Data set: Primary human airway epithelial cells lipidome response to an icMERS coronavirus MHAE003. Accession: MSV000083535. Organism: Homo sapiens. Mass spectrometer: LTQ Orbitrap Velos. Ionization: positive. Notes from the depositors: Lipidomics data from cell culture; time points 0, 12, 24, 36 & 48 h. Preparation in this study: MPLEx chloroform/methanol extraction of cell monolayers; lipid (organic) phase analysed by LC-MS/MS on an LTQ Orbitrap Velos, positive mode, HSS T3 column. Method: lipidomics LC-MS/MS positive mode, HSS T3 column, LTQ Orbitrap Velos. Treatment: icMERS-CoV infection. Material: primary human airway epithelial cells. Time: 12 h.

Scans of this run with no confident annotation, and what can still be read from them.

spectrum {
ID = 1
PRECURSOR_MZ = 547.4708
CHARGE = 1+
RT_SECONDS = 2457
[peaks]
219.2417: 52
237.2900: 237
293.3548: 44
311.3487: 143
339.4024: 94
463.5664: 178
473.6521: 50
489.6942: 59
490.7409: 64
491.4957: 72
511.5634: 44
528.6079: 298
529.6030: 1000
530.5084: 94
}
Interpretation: Ion formula C35H63O4+; adduct and structure open. A better scan would help confirm this. Some main peaks are unassigned, so the spectrum may be mixed.

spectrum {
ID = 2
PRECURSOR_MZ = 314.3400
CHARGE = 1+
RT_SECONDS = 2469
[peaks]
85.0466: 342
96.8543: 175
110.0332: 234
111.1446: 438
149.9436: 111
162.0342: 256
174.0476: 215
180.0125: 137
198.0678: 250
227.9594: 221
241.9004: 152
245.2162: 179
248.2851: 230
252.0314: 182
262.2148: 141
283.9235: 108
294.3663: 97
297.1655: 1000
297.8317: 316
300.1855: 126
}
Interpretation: Best ion formula, uncertain: C20H44NO+. A better scan would help confirm this. Some main peaks are unassigned, so the spectrum may be mixed.

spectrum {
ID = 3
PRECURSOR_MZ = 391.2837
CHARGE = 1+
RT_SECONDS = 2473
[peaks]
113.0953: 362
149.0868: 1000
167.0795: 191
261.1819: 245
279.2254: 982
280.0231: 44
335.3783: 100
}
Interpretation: Best ion formula, uncertain: C24H39O4+. Some main peaks are unassigned, so the spectrum may be mixed.

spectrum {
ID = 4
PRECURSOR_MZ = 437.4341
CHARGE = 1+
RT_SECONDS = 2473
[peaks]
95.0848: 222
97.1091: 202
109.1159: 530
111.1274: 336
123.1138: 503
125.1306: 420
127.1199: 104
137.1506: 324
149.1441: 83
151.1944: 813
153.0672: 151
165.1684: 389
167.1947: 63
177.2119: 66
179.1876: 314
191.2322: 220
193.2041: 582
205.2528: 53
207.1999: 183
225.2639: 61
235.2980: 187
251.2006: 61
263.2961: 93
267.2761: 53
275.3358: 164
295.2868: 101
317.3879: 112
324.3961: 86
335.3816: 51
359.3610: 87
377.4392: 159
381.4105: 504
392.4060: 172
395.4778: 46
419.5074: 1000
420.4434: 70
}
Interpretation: Ion formula C29H57O2+; adduct and structure open. A better scan would help confirm this. Some main peaks are unassigned, so the spectrum may be mixed.

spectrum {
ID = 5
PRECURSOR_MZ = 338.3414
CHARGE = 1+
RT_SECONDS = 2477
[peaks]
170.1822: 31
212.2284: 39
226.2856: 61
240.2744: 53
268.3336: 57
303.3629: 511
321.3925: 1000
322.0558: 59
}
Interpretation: Ion formula C22H44NO+; adduct and structure open. A better scan would help confirm this. Some main peaks are unassigned, so the spectrum may be mixed.

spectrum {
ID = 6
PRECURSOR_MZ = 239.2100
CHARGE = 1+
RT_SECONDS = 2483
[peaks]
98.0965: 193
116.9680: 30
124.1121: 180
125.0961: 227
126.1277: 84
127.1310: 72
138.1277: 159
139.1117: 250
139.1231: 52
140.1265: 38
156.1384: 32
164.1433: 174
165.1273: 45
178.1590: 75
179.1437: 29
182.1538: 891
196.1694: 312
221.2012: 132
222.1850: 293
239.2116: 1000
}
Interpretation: C14H27N2O+; most likely C14H26N2O as [M+H]+. No structure assigned.
Peak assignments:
  98.0965 = C6H12N+
  124.1121 = C8H14N+
  125.0961 = C8H13O+
  126.1277 = C8H16N+
  138.1277 = C9H16N+
  139.1117 = C9H15O+
  139.1231 = C8H15N2+
  164.1433 = C11H18N+ loss of C3H9NO
  165.1273 = C11H17O+ loss of C3H10N2
  178.1590 = C12H20N+ loss of C2H7NO
  182.1538 = C11H20NO+ loss of C3H7N
  196.1694 = C12H22NO+ loss of C2H5N
  221.2012 = C14H25N2+ loss of H2O
  222.1850 = C14H24NO+ loss of NH3
  239.2116 = C14H27N2O+ precursor

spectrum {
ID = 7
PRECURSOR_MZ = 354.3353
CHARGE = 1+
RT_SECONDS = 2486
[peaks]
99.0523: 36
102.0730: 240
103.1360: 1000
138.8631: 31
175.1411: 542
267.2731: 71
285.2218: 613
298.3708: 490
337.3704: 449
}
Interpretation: Best ion formula, uncertain: C22H44NO2+. A better scan would help confirm this. Some main peaks are unassigned, so the spectrum may be mixed.

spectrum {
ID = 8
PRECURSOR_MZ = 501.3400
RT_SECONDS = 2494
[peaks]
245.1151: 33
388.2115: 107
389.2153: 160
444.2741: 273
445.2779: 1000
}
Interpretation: Ranked ion formulas (unconfirmed): C27H49O8+ (82% of fragment height). Losses from the precursor: C4H8 to 445.2779.

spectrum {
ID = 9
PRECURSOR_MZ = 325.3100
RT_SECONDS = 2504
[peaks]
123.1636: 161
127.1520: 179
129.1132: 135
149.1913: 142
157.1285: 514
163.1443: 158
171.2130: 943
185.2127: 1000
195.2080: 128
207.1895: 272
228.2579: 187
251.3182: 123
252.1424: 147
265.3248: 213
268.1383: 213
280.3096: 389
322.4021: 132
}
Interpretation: Ion formula C21H41O2+; adduct and structure open. A better scan would help confirm this. Some main peaks are unassigned, so the spectrum may be mixed.

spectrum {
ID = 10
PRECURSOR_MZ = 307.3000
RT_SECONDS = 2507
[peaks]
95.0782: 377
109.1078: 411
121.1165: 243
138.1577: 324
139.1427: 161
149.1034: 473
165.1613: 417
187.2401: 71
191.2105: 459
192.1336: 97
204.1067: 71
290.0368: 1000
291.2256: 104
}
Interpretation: Best ion formula, uncertain: C21H39O+. A better scan would help confirm this. Some main peaks are unassigned, so the spectrum may be mixed.

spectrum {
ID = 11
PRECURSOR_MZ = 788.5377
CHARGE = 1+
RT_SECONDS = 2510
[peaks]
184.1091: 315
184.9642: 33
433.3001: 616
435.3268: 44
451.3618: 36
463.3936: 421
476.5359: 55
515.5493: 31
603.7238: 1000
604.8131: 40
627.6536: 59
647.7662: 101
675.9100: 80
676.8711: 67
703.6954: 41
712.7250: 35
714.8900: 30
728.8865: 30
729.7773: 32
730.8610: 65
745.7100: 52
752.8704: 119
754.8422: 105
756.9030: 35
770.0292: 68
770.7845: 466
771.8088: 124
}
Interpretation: Best ion formula, uncertain: C42H79NO10P+. A better scan would help confirm this. Some main peaks are unassigned, so the spectrum may be mixed.

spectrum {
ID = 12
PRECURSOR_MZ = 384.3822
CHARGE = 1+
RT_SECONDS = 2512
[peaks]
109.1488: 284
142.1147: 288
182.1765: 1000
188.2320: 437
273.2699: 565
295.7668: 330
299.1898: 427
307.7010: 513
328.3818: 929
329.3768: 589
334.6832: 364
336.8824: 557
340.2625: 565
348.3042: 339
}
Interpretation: Ion formula C24H50NO2+; adduct and structure open. A better scan would help confirm this. Some main peaks are unassigned, so the spectrum may be mixed.

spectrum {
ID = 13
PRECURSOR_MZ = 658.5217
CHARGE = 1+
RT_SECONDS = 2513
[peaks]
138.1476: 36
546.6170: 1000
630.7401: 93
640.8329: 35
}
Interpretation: Likely inorganic or metal-containing ion. A better scan would help confirm this.

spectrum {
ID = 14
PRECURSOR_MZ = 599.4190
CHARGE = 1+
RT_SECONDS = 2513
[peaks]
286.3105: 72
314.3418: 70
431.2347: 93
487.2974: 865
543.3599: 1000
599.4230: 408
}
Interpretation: C37H60O4P+; most likely C37H59O4P as [M+H]+. No structure assigned.
Peak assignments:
  431.2347 = C25H36O4P+
  487.2974 = C29H44O4P+
  543.3599 = C33H52O4P+ loss of C4H8
  599.4230 = C37H60O4P+ precursor

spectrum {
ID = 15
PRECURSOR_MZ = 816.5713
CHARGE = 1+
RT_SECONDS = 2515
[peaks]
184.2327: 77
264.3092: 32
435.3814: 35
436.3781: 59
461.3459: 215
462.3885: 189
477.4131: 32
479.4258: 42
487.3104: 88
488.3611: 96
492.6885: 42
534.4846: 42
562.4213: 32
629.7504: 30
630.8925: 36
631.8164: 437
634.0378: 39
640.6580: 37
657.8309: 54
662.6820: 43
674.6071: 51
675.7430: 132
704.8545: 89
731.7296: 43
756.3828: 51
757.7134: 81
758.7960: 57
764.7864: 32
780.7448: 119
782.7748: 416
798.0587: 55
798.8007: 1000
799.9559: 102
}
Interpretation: Best ion formula, uncertain: C44H83NO10P+. A better scan would help confirm this.
